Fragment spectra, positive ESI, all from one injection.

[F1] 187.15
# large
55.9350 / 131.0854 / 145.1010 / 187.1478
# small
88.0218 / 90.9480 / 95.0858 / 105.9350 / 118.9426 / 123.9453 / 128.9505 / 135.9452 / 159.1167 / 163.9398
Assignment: By mass alone: 131.0854 C10H11+, 95.0858 C7H11+. No confident formula. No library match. Observed at 3.0 min.

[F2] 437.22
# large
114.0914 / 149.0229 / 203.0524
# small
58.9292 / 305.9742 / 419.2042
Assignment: By mass alone: 149.0229 C8H5O3+, 114.0914 C6H12NO+. Commonly read as 149.0229 (phthalate), though other structures fit. No confident formula. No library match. Observed at 3.1 min.

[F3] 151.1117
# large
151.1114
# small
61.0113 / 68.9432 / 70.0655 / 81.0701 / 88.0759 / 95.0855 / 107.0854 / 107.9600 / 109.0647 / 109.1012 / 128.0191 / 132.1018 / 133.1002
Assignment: By mass alone: 109.1012 C8H13+, 109.0647 C7H9O+, 107.0854 C8H11+, 95.0855 C7H11+, 81.0701 C6H9+. No confident formula. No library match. Observed at 3.1 min.

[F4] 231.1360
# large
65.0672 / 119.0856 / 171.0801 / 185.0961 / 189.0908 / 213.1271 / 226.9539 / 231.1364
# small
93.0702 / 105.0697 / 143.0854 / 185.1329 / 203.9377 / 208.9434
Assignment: By mass alone: 171.0801 C12H11O+, 143.0854 C11H11+, 119.0856 C9H11+, 105.0697 C8H9+, 93.0702 C7H9+. No confident formula. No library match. Observed at 3.1 min.

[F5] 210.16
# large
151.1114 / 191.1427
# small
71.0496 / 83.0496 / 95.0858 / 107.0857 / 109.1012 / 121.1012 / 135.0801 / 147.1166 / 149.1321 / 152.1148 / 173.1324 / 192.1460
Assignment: By mass alone: 151.1114 C10H15O+, 149.1321 C11H17+, 135.0801 C9H11O+, 109.1012 C8H13+, 107.0857 C8H11+, 95.0858 C7H11+, 83.0496 C5H7O+, 71.0496 C4H7O+. No confident formula. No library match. Observed at 3.1 min.

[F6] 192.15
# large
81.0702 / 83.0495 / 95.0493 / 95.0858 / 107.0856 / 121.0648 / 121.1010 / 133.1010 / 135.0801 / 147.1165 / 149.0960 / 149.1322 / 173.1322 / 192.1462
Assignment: By mass alone: 149.1322 C11H17+, 149.0960 C10H13O+, 147.1165 C11H15+, 135.0801 C9H11O+, 133.1010 C10H13+, 121.0648 C8H9O+, 107.0856 C8H11+, 95.0858 C7H11+, 81.0702 C6H9+. No confident formula. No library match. Observed at 3.1 min.

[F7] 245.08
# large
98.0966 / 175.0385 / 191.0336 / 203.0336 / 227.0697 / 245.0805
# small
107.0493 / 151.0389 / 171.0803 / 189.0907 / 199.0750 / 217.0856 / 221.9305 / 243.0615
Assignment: By mass alone: 107.0493 C7H7O+, 98.0966 C6H12N+. No confident formula. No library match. Observed at 3.2 min.

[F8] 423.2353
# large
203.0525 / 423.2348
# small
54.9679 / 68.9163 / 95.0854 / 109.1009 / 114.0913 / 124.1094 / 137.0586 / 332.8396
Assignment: By mass alone: 114.0913 C6H12NO+, 109.1009 C8H13+, 95.0854 C7H11+. No confident formula. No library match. Observed at 3.3 min.

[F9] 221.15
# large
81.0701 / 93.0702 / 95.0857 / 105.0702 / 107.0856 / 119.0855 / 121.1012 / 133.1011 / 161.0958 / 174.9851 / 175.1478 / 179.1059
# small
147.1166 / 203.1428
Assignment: By mass alone: 161.0958 C11H13O+, 95.0857 C7H11+, 81.0701 C6H9+. No confident formula. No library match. Observed at 3.3 min.

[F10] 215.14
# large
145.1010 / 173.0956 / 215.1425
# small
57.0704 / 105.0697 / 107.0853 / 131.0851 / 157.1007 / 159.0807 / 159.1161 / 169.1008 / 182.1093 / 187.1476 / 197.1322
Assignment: By mass alone: 169.1008 C13H13+, 145.1010 C11H13+, 107.0853 C8H11+, 105.0697 C8H9+. No confident formula. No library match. Observed at 3.3 min.

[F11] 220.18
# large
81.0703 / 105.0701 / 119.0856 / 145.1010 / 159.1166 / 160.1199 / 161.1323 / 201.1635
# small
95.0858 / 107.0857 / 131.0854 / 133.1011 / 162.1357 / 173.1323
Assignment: By mass alone: 173.1323 C13H17+, 161.1323 C12H17+, 159.1166 C12H15+, 145.1010 C11H13+, 133.1011 C10H13+, 131.0854 C10H11+, 119.0856 C9H11+, 107.0857 C8H11+, 105.0701 C8H9+, 95.0858 C7H11+, 81.0703 C6H9+. No confident formula. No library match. Observed at 3.4 min.

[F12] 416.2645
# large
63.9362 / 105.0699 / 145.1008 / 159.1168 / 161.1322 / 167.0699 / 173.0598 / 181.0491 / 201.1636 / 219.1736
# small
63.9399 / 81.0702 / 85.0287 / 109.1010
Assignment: By mass alone: 161.1322 C12H17+, 159.1168 C12H15+, 145.1008 C11H13+, 109.1010 C8H13+, 105.0699 C8H9+, 85.0287 C4H5O2+, 81.0702 C6H9+. No confident formula. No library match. Observed at 3.4 min.

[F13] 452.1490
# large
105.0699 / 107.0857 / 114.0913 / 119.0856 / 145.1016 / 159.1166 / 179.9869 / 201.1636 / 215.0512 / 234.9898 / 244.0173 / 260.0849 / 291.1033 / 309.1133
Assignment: By mass alone: 159.1166 C12H15+, 145.1016 C11H13+, 119.0856 C9H11+, 114.0913 C6H12NO+, 107.0857 C8H11+, 105.0699 C8H9+. No confident formula. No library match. Observed at 3.4 min.

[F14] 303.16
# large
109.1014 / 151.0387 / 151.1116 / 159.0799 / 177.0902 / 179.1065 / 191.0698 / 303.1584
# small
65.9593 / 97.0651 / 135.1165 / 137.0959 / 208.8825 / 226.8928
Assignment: By mass alone: 151.1116 C10H15O+, 151.0387 C8H7O3+, 137.0959 C9H13O+, 135.1165 C10H15+, 109.1014 C8H13+, 97.0651 C6H9O+. No confident formula. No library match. Observed at 3.4 min.

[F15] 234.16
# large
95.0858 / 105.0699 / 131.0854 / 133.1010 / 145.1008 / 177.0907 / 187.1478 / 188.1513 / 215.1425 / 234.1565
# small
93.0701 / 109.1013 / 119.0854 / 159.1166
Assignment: By mass alone: 159.1166 C12H15+, 145.1008 C11H13+, 133.1010 C10H13+, 131.0854 C10H11+, 119.0854 C9H11+, 109.1013 C8H13+, 105.0699 C8H9+, 95.0858 C7H11+, 93.0701 C7H9+. No confident formula. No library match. Observed at 3.5 min.

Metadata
Source: Euphorbiaceae
MS platform: Q-Exactive Plus
Preparation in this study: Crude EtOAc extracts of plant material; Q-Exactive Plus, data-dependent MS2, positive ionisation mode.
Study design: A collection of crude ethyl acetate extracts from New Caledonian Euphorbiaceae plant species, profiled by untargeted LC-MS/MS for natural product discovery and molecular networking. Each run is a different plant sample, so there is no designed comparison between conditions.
Extract: ethyl acetate
Method: Q-Exactive Plus, ddMS2, positive mode
Material: plant crude extract
Setting: New Caledonia
Project: New Caledonian Euphorbiaceae part1
Repository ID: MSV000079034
